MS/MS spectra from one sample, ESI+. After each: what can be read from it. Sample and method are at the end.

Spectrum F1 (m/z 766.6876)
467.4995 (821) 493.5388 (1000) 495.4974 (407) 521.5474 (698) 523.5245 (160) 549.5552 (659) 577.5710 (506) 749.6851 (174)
Tentative composition C47H92NO6+. This scan alone may not settle the call. Eluted at 1584 s.

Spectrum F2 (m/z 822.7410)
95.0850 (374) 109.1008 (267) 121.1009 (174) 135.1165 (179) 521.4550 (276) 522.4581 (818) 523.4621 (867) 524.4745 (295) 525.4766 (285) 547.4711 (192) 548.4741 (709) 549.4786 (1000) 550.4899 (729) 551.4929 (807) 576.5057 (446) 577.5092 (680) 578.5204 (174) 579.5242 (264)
Tentative composition C51H98NO6+. What was isolated is the M+2 isotope of that ion. Eluted at 1620 s.

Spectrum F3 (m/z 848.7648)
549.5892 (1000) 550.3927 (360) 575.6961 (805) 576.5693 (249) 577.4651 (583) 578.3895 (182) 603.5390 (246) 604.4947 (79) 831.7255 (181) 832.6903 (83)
Tentative composition C53H102NO6+. Eluted at 1646 s.

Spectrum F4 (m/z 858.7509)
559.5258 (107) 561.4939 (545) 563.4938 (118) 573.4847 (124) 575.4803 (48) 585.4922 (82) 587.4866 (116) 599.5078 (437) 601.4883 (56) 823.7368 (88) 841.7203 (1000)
Tentative composition C54H100NO6+. This scan alone may not settle the call. Eluted at 1613 s.

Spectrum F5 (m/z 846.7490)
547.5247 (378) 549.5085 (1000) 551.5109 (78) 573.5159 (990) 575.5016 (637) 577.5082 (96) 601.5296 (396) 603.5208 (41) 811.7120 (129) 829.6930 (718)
Composition C53H100NO6+; not identified further. Eluted at 1629 s.

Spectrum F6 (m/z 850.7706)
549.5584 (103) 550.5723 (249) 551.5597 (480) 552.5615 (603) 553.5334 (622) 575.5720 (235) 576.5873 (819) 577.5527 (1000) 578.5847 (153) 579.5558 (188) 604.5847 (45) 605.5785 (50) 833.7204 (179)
Tentative composition C53H102NO6+. What was isolated is the M+2 isotope of that ion. Eluted at 1657 s.

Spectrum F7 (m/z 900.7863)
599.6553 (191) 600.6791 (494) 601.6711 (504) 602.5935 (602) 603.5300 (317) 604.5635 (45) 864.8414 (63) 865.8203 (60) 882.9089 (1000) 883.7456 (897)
Composition C57H104NO6+; not identified further. What was isolated is the M+2 isotope of that ion. Eluted at 1627 s.

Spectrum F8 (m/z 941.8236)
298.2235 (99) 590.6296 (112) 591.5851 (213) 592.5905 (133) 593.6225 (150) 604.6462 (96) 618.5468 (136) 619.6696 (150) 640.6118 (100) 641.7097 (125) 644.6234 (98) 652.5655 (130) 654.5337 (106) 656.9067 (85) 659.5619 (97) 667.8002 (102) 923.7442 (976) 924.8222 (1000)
Tentative composition C59H109N2O6+. Another ion of the same compound would help confirm this. Eluted at 1655 s.

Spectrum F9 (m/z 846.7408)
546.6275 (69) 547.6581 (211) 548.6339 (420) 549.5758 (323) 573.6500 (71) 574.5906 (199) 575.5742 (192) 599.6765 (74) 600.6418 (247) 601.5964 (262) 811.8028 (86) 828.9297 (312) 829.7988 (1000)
Tentative composition C53H98NO6+. What was isolated is the M+2 isotope of that ion. Eluted at 1594 s.

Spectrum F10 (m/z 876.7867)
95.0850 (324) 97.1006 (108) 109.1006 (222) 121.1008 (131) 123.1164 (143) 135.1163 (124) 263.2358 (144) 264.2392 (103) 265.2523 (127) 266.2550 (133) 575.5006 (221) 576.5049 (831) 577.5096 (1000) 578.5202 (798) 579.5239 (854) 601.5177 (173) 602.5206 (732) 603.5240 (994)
Tentative composition C55H104NO6+. What was isolated is the M+2 isotope of that ion. Eluted at 1659 s.

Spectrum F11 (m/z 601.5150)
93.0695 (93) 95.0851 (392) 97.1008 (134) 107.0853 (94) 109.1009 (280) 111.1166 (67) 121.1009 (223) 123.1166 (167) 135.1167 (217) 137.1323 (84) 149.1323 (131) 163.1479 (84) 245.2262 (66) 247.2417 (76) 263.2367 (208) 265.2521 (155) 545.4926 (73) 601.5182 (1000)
Likely formula C39H70O5 ([M+H-H2O]+, ion C39H69O4+). (p = 0.85). Eluted at 1653 s.
Fragment ions: m/z 93.0695 C7H9+; m/z 95.0851 C7H11+; m/z 97.1008 C7H13+; m/z 107.0853 C8H11+; m/z 109.1009 C8H13+; m/z 111.1166 C8H15+; m/z 121.1009 C9H13+; m/z 123.1166 C9H15+; m/z 135.1167 C10H15+; m/z 137.1323 C10H17+; m/z 149.1323 C11H17+; m/z 163.1479 C12H19+; m/z 245.2262 C18H29+; m/z 247.2417 C18H31+; m/z 263.2367 C18H31O+; m/z 265.2521 C18H33O+; m/z 545.4926 C36H65O3+ (loss of C3H4O); m/z 601.5182 precursor

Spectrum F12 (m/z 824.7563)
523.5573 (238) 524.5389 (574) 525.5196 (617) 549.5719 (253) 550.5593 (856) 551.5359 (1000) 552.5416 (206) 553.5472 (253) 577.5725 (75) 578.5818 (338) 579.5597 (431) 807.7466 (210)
Tentative composition C51H100NO6+. What was isolated is the M+2 isotope of that ion. Eluted at 1651 s.

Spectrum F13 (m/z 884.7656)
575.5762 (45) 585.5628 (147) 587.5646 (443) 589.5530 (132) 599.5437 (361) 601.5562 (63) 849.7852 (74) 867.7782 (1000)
Tentative composition C56H102NO6+. Eluted at 1615 s.

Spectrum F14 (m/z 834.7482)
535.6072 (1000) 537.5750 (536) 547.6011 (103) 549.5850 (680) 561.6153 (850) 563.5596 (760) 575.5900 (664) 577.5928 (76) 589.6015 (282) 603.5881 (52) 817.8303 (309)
Composition C52H100NO6+; not identified further. This scan alone may not settle the call. Eluted at 1634 s.

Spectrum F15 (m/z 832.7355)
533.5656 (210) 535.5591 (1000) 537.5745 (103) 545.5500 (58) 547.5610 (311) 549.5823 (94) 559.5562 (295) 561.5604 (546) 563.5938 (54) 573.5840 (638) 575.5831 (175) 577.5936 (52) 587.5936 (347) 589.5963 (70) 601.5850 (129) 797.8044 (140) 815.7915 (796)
Tentative composition C52H98NO6+. This scan alone may not settle the call. Eluted at 1610 s.

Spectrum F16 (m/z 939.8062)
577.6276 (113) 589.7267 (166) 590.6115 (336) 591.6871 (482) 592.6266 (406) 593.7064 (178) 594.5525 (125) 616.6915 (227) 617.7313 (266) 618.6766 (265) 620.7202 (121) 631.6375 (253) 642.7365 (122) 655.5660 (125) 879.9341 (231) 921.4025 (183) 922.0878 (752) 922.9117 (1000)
Tentative composition C59H107N2O6+. Another ion of the same compound would help confirm this. Eluted at 1640 s.

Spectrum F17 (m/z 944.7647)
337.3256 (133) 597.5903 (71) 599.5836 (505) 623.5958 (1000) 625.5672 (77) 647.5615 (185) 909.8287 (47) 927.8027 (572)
Tentative composition C61H102NO6+. Likely class: Glycerolipids. (p = 0.90). Eluted at 1581 s.
Fragment ions: m/z 623.5958 C40H79O4+; m/z 625.5672 C46H73+; m/z 647.5615 C44H73NO2+•

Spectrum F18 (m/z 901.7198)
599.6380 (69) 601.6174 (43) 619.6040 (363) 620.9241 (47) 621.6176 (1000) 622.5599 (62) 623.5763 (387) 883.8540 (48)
Likely formula C57H98O6 ([M+Na]+, ion C57H98NaO6+). Likely class: Glycerolipids. This scan alone may not settle the call. (p = 0.92). Eluted at 1605 s.
Fragment ions: m/z 621.6176 C41H81O3+

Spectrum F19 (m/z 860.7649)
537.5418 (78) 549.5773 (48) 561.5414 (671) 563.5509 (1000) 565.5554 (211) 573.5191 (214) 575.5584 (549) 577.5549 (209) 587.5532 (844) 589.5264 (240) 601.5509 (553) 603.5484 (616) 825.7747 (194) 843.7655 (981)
Tentative composition C54H102NO6+. Eluted at 1647 s.

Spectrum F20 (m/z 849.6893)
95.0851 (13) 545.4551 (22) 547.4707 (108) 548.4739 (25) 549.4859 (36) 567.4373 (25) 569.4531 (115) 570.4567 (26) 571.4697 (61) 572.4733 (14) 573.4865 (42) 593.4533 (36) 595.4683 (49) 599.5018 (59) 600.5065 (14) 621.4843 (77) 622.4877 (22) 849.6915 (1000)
Tentative composition C53H94NaO6+. Eluted at 1598 s.
Fragment ions: m/z 95.0851 C7H11+; m/z 545.4551 C35H61O4+; m/z 547.4707 C35H63O4+; m/z 549.4859 C35H65O4+; m/z 571.4697 C37H63O4+; m/z 573.4865 C37H65O4+; m/z 593.4533 C37H62NaO4+; m/z 599.5018 C39H67O4+; m/z 621.4843 C39H66NaO4+; m/z 849.6915 precursor

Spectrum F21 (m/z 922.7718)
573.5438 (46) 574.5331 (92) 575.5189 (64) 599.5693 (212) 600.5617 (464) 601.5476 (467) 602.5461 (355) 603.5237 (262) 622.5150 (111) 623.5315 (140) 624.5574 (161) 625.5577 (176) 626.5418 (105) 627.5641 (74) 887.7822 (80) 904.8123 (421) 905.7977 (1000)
Tentative composition C59H102NO6+. What was isolated is the M+2 isotope of that ion. Eluted at 1597 s.

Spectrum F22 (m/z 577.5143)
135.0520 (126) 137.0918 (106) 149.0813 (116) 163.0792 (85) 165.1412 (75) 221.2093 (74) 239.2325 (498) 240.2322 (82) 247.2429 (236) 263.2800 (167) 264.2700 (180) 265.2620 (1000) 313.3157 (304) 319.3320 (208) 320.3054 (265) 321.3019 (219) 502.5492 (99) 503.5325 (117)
Composition C37H69O4+; not identified further. This scan alone may not settle the call. Eluted at 1655 s.

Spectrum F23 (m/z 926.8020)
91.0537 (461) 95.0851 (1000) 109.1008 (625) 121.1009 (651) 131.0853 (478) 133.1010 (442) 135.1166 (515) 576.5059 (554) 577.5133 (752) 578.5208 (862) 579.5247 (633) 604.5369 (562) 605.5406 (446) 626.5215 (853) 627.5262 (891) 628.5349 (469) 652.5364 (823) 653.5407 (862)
Tentative composition C59H106NO6+. Eluted at 1642 s.

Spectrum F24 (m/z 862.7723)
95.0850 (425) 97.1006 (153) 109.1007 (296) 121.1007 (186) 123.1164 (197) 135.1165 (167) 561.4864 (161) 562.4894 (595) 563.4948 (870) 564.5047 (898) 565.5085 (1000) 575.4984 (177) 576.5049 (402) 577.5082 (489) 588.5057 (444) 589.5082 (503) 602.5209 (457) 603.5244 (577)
Tentative composition C54H102NO6+. What was isolated is the M+2 isotope of that ion. Eluted at 1639 s.

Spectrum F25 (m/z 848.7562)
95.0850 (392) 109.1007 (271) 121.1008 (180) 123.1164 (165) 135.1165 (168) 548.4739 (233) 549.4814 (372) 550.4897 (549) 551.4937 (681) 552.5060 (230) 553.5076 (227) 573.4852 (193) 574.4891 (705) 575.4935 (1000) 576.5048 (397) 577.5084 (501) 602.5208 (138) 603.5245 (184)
Composition C53H100NO6+; not identified further. What was isolated is the M+2 isotope of that ion. Eluted at 1631 s.

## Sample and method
Acquired on: LTQ Velos ETD
Study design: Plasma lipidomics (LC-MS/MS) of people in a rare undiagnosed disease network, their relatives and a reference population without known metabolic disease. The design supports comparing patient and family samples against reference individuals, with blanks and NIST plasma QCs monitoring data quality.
Run type: pooled QC
Method: LC-MS/MS lipidomics positive mode
Study: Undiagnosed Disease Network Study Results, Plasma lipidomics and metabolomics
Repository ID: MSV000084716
